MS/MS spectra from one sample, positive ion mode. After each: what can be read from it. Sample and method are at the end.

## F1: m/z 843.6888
91.0549 [83] [C7H7+] 96.0439 [159] [C5H6NO+] 104.1021 [89] 107.0515 [99] 135.1122 [83] [C5H15N2O2+] 142.1204 [94]
184.0732 [999] 185.0800 [189] [C9H13O4+] 190.7906 [127] 223.1026 [97] 284.0097 [135] 306.9745 [124]
339.2898 [97] 558.4780 [86] 561.5121 [92] 661.5934 [117] 665.4937 [83] 687.6146 [95]
723.4797 [89] 840.6686 [107] 841.5042 [89] 841.6594 [102]
Annotation: Tentatively the lipid PC O-40:3 (C48H92NO7P, [M+NH4]+). A better scan would help confirm this. RT = 549 s

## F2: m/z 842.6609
86.0919 [69] 169.8840 [71] 184.0726 [999] 185.0744 [212] 249.1293 [88] 266.2815 [71] [C18H36N+]
268.2972 [77] [C18H38N+] 306.9870 [88] 307.9807 [76] 314.2757 [85] 321.3240 [75] 452.1810 [71]
493.1496 [76] 556.4643 [83] 579.5329 [130] [C37H71O4+] 579.6171 [70] 656.6007 [95] 659.5920 [77]
781.5871 [95] 782.5864 [101] 783.5830 [86] [C45H84O8P+ (loss of C3H9N)] 839.6819 [105]
Annotation: Likely formula C48H92NO8P ([M+H]+, ion C48H93NO8P+). RT = 550 s

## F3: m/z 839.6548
146.9803 [116] 148.9869 [76] 151.8466 [79] 169.1593 [75] [C11H21O+] 184.0726 [999] 185.0738 [146]
186.0770 [98] 207.9969 [115] 222.0882 [86] [C8H17NO4P+] 252.1284 [84] 285.9963 [78] 298.2813 [72]
486.1645 [73] 575.5085 [110] 577.5220 [80] 579.5223 [101] 633.5653 [74] 655.5659 [87] [C43H75O4+]
724.4619 [74] 781.5392 [73] 782.5554 [121] 783.5738 [82]
Annotation: Tentatively the lipid PC O-40:5 (C48H88NO7P, [M+NH4]+). A better scan would help confirm this. RT = 550 s

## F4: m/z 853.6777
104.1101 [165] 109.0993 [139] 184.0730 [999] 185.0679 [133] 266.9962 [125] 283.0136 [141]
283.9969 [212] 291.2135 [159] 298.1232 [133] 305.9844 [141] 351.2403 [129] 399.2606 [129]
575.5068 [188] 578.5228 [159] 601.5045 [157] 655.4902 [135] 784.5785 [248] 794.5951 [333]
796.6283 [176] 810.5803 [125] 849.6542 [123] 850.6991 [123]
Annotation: Tentative composition C49H94N2O7P+. A better scan would help confirm this. RT = 561 s

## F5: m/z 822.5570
86.0992 [62] 104.1081 [62] 146.9822 [82] 184.0723 [999] 185.0732 [134] 186.0779 [72]
205.0933 [64] 265.2591 [61] 268.0138 [69] 317.1895 [55] [C23H25O+] 548.3906 [57] [C32H54NO6+] 639.4969 [70]
640.4890 [61] 641.5041 [58] 643.5143 [59] 733.4548 [57] 760.5807 [96] 763.4762 [65]
764.4890 [56] [C42H71NO9P+ (loss of C4H10)] 765.5074 [62] [C43H74O9P+ (loss of C3H7N)] 766.5634 [65] 818.6605 [64]
Annotation: Tentatively the lipid PC 38:6;O (C46H80NO9P, [M+H]+). A better scan would help confirm this. RT = 564 s

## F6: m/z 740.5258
86.0949 [81] [C5H12N+] 151.1666 [58] 164.0076 [115] 184.0731 [999] 185.0766 [336] 186.0760 [93]
341.3021 [61] [C21H41O3+] 558.4820 [115] 559.5019 [85] 577.5212 [97] 599.4998 [124] [C39H67O4+] 600.5012 [71]
601.5206 [92] [C39H69O4+] 602.5128 [77] [C38H68NO4+] 603.5344 [529] [C39H71O4+] 604.5337 [115] 681.4870 [61] [C39H70O7P+ (loss of C2H5NO)] 682.4770 [198] [C38H69NO7P+ (loss of C3H6O)]
683.4976 [140] [C39H72O7P+ (loss of C2H3NO)] 684.5181 [67] 738.6337 [67] 740.5262 [112] [C41H75NO8P+ (precursor)]
Annotation: Tentative composition C41H75NO8P+. Class: Glycerophospholipids. RT = 570 s

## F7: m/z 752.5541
117.0870 [218] 163.1483 [153] [C12H19+] 164.0077 [148] 184.0729 [999] 337.2740 [275] [C21H37O3+] 349.1611 [157]
361.2737 [316] [C23H37O3+] 386.2780 [222] [C21H41NO3P+] 392.2871 [209] 577.5097 [170] 606.5740 [170] 611.5435 [155]
612.0598 [153] 612.5340 [164] [C40H70NO3+] 613.5518 [268] [C41H73O3+] 695.5054 [222] 697.4772 [229] 725.5612 [257]
726.5980 [157] 749.5959 [181] 750.5487 [161] 752.5591 [286] [C43H79NO7P+ (precursor)]
Annotation: Tentative composition C43H79NO7P+. A better scan would help confirm this. RT = 606 s

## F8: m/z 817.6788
104.1041 [62] 127.9631 [41] 133.0818 [52] 184.0724 [999] 185.0733 [136] 208.0004 [67]
264.2670 [148] [C18H34N+] 272.1826 [47] [C14H26NO4+] 291.2137 [43] 292.2561 [42] 577.5172 [74] 616.5996 [70] [C41H78NO2+]
617.6043 [99] 618.6050 [99] 633.5779 [99] 634.6042 [49] 761.5958 [52] 798.6535 [43]
813.6140 [46] 814.6313 [70] 815.6271 [42] 817.6828 [66] [C46H94N2O7P+ (precursor)]
Annotation: Likely formula C46H90NO7P ([M+NH4]+, ion C46H94N2O7P+). RT = 610 s

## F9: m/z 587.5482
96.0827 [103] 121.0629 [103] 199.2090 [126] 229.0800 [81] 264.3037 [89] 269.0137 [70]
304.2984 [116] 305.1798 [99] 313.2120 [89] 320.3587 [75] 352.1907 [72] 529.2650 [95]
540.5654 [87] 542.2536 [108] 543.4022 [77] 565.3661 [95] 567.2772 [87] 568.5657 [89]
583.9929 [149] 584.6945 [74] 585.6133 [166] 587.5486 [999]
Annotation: The ion is C36H72N2NaO2+. Another ion of the same compound would help confirm this. RT = 613 s

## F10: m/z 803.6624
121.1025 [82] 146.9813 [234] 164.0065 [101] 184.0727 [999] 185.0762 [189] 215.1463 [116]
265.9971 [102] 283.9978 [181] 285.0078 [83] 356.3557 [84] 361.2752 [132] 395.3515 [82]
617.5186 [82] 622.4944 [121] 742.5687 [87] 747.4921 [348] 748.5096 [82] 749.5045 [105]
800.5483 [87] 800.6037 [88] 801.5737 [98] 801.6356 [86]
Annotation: Likely the lipid SM 40:0;O4 (C45H93N2O8P, [M+H-H2O]+). RT = 616 s

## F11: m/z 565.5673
79.0947 [65] 89.0591 [86] 130.0494 [61] 157.1440 [71] 171.1431 [85] 193.2007 [86]
199.0046 [60] 200.8540 [64] 227.1320 [67] 243.1015 [72] 281.2946 [221] [C18H37N2+] 282.2779 [919] [C18H36NO+]
283.2843 [267] 284.2845 [68] 299.3060 [335] [C18H39N2O+] 300.3123 [104] 309.3255 [318] [C20H41N2+] 310.3115 [999] [C20H40NO+]
311.3172 [225] 327.3349 [308] [C20H43N2O+] 328.3386 [130] 333.2051 [61]
Annotation: [M+H]+ of C36H72N2O2; probably N-[2-(hexadecanoylamino)ethyl]octadecanamide, CCCCCCCCCCCCCCCCCC(=O)NCCNC(=O)CCCCCCCCCCCCCCC or a near isomer. RT = 619 s.
Structure candidates for C36H72N2O2 [M+H]+, most likely first: 0.70 N-[2-(hexadecanoylamino)ethyl]octadecanamide, CCCCCCCCCCCCCCCCCC(=O)NCCNC(=O)CCCCCCCCCCCCCCC | 0.30 not listed

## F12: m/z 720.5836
57.0080 [50] 120.9603 [50] 151.1518 [53] 153.1625 [57] [C11H21+] 184.0724 [999] 185.0794 [92] [C9H13O4+]
229.1437 [58] [C12H21O4+] 239.2403 [82] 306.2926 [55] 339.2868 [66] [C21H39O3+] 341.3055 [52] [C21H41O3+] 351.2259 [51] [C17H36O5P+]
353.2704 [52] 362.3320 [58] 542.5463 [61] [C34H72NO3+] 576.5139 [66] 577.5208 [562] [C37H69O4+] 578.5205 [150] [C33H73NO4P+]
579.5289 [98] 580.5453 [61] 605.5526 [84] [C39H73O4+] 666.4783 [53]
Annotation: Tentatively the lipid PC O-32:0 (C40H82NO7P, [M+H]+). RT = 619 s

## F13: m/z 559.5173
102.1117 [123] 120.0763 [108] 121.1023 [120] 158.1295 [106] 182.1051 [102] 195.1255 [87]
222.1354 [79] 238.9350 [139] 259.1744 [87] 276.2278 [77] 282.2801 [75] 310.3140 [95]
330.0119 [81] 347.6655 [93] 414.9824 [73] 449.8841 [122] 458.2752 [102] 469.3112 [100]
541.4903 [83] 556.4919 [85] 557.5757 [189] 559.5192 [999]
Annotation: Tentative composition C34H68N2NaO2+. Another ion of the same compound would help confirm this. RT = 624 s

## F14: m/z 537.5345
254.2474 [50] [C16H32NO+] 264.2813 [64] 265.2678 [63] 281.2941 [246] [C18H37N2+] 281.8328 [51] 282.2785 [999] [C18H36NO+]
282.3403 [46] 283.2816 [351] 283.3298 [54] 283.9492 [47] 284.2976 [45] 290.2983 [52]
297.2247 [65] 297.2761 [51] [C19H37O2+] 299.3039 [290] [C18H39N2O+] 300.3046 [87] 311.2838 [45] 311.3083 [99]
363.2251 [46] 389.1925 [49] 438.2186 [65] 441.4035 [51]
Annotation: [M+H]+ of C34H68N2O2; a weak lead is N-[2-(hexadecanoylamino)ethyl]hexadecanamide, CCCCCCCCCCCCCCCC(=O)NCCNC(=O)CCCCCCCCCCCCCCC or something close to it. A better scan would help confirm this. RT = 625 s.
Structure candidates for C34H68N2O2 [M+H]+, most likely first: 0.32 N-[2-(hexadecanoylamino)ethyl]hexadecanamide, CCCCCCCCCCCCCCCC(=O)NCCNC(=O)CCCCCCCCCCCCCCC | 0.68 not listed

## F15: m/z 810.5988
86.0915 [89] 117.0859 [67] 125.0006 [94] [C2H6O4P+] 146.9800 [236] 184.0728 [999] 185.0745 [113]
187.0858 [51] 207.9969 [260] 264.2682 [70] [C18H34N+] 313.2022 [51] 313.2831 [53] 604.5320 [49]
605.5441 [70] 625.5121 [145] 627.5319 [117] [C41H71O4+] 749.5217 [105] 751.5287 [117] [C43H76O8P+ (loss of C3H9N)] 752.5281 [73]
806.5687 [61] 807.5845 [59] 808.5853 [180] 810.5981 [221] [C46H85NO8P+ (precursor)]
Annotation: Likely the lipid PC 38:4 (C46H84NO8P, [M+H]+). RT = 634 s

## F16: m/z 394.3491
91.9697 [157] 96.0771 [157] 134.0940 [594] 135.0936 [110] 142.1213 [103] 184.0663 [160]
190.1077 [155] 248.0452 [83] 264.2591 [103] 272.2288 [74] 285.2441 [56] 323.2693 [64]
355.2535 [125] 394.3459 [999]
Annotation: The ion is C28H44N+. A better scan would help confirm this. Much of the strong signal is not assigned to this ion. RT = 637 s

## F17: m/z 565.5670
72.9344 [107] 95.0860 [121] [C7H11+] 128.0643 [125] 157.1189 [103] 169.1180 [134] 200.2290 [97]
264.2676 [250] [C18H34N+] 281.2966 [365] [C18H37N2+] 281.3360 [99] 282.2797 [999] [C18H36NO+] 283.2813 [310] 285.2538 [119] [C16H33N2O2+]
299.3058 [274] [C18H39N2O+] 301.2998 [94] 309.3274 [160] [C20H41N2+] 310.3098 [454] [C20H40NO+] 311.3152 [154] 327.3347 [287] [C20H43N2O+]
328.3387 [94] 517.4016 [94] 549.3503 [95] 562.4072 [107]
Annotation: [M+H]+ of C36H72N2O2; a weak lead is N-[2-(hexadecanoylamino)ethyl]octadecanamide, CCCCCCCCCCCCCCCCCC(=O)NCCNC(=O)CCCCCCCCCCCCCCC or something close to it. A better scan would help confirm this. RT = 650 s.
Structure candidates for C36H72N2O2 [M+H]+, most likely first: 0.69 N-[2-(hexadecanoylamino)ethyl]octadecanamide, CCCCCCCCCCCCCCCCCC(=O)NCCNC(=O)CCCCCCCCCCCCCCC | 0.31 not listed

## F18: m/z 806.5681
104.1000 [86] 115.0716 [120] 127.0024 [108] [C5H3O4+] 146.9806 [308] 153.1254 [95] 184.0729 [999]
185.0781 [108] 186.0780 [83] 232.9809 [99] 340.2996 [111] [C24H38N+] 493.4048 [126] 545.4341 [92]
601.5026 [92] 623.5080 [142] 625.5104 [175] 626.5156 [137] [C40H68NO4+] 627.6735 [95] 649.5038 [105]
720.4794 [97] 749.5095 [248] [C43H74O8P+ (loss of C3H7N)] 804.5324 [88] 806.5646 [239] [C46H81NO8P+ (precursor)]
Annotation: Likely the lipid PC 38:6 (C46H80NO8P, [M+H]+). RT = 655 s

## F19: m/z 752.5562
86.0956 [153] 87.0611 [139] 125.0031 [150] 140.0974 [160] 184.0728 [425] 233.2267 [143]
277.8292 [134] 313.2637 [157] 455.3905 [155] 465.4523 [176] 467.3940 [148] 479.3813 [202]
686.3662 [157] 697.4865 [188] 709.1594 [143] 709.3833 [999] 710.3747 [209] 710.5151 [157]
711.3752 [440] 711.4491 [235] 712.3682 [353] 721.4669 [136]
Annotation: Tentative composition C43H79NO7P+. Much of the strong signal is not assigned to this ion. RT = 655 s

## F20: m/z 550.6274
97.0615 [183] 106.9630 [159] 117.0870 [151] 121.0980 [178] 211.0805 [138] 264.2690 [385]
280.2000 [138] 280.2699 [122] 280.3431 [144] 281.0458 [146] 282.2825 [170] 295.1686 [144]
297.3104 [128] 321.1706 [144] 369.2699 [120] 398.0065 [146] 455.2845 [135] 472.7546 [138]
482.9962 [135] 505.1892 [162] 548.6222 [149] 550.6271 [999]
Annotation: Tentative composition C38H80N+. Much of the strong signal is not assigned to this ion. RT = 658 s

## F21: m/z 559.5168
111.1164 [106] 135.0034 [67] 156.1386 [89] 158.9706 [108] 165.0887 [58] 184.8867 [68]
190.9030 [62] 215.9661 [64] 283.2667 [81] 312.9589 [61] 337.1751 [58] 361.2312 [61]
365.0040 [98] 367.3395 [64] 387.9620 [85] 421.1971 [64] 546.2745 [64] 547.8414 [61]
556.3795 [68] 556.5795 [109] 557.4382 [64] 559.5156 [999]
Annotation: Tentative composition C34H68N2NaO2+. Another ion of the same compound would help confirm this. RT = 662 s

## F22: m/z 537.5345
113.0758 [111] 127.8349 [82] 128.0687 [65] 176.0588 [65] 202.7995 [71] 216.9253 [75]
256.2641 [70] [C16H34NO+] 270.2738 [96] 270.7642 [74] 281.2982 [203] 282.2795 [999] [C18H36NO+] 283.2815 [223]
284.2808 [139] 285.3543 [77] 299.3029 [276] [C18H39N2O+] 299.3601 [78] 300.3096 [77] 301.3203 [74] [C18H41N2O+]
327.3343 [68] [C20H43N2O+] 413.4168 [100] 439.3261 [74] 518.5639 [79]
Annotation: Tentative composition C34H69N2O2+. RT = 663 s.
Structure candidates for C34H68N2O2 [M+H]+, most likely first: 0.20 N-[2-(hexadecanoylamino)ethyl]hexadecanamide, CCCCCCCCCCCCCCCC(=O)NCCNC(=O)CCCCCCCCCCCCCCC | 0.03 2-hexyl-N-[2-(2-hexyldecanoylamino)ethyl]decanamide, CCCCCCCCC(CCCCCC)C(=O)NCCNC(=O)C(CCCCCC)CCCCCCCC | 0.77 not listed

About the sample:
Acquired on: maXis
Study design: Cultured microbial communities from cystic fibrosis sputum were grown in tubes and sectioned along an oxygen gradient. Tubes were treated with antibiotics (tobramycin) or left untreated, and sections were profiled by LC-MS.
Sample: run type: blank
Study: 3D WinCF Tubes
